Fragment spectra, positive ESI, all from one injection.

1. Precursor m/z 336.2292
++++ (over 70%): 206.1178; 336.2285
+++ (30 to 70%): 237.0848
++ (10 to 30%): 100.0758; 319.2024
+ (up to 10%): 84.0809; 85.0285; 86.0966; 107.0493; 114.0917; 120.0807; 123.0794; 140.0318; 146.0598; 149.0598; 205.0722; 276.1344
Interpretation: Neutral losses: NH3 to 319.2024. By mass alone: 114.0917 C6H12NO+, 107.0493 C7H7O+, 100.0758 C5H10NO+. Observed at 2.1 min.

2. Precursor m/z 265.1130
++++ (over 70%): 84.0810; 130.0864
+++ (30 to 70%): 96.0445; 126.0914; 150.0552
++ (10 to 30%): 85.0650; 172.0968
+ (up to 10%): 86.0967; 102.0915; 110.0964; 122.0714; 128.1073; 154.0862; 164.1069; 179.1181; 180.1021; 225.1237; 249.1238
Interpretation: By mass alone: 126.0914 C7H12NO+, 110.0964 C7H12N+, 96.0445 C5H6NO+, 86.0967 C5H12N+, 84.0810 C5H10N+. Often a marker: 84.0810 (lysine or pipecolate immonium); isomers are possible. Observed at 0.7 min.

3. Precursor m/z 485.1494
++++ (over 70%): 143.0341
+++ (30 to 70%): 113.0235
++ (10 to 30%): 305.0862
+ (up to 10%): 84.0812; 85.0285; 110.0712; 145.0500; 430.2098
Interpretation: Neutral losses: C6H12O6 to 305.0862. By mass alone: 145.0500 C6H9O4+, 143.0341 C6H7O4+, 113.0235 C5H5O3+, 110.0712 C5H8N3+, 85.0285 C4H5O2+, 84.0812 C5H10N+. Formula candidates: C23H25N4O6S+ 0.38. Observed at 0.6 min.

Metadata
Organism or sample type: Mus musculus
Acquired on: Q Exactive
Preparation in this study: Feces homogenized in 50% MeOH/water 1:10 w/v, dried, resuspended with sulfadimethoxine standard. Kinetex polar C18 UPLC, Q Exactive Orbitrap, positive ESI, data-dependent MS/MS.
Sample metadata: material: feces; method: LC-MS/MS positive mode, Q Exactive, C18; extract: 50% methanol in water
Study: Sex differences in HCC mouse fecal
Keywords: bile acids, cholestasis, sex differences, fecal
Repository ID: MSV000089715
